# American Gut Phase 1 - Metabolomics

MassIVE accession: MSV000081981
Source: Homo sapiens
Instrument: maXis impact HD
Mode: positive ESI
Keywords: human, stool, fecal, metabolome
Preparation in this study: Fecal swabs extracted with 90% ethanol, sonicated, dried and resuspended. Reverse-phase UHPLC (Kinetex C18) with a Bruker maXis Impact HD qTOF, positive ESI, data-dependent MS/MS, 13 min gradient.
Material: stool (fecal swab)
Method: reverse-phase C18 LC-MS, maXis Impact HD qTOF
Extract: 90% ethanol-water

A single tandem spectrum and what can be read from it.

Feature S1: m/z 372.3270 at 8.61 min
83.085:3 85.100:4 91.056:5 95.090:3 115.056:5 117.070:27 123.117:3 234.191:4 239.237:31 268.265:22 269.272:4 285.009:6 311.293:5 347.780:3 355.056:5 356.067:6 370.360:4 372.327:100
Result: Ion formula probably C25H42NO+. Confidence 0.57.
Structure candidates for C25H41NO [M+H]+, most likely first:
  N-[(4-ethenylphenyl)methyl]hexadecanamide, C=Cc1ccc(CNC(=O)CCCCCCCCCCCCCCC)cc1, p=0.20
  none of these, p=0.80
Assigned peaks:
  83.085 C6H11+
  85.100 C6H13+
  117.070 C9H9+
  123.117 C9H15+
  239.237 C16H31O+
  372.327 C25H42NO+ (precursor)
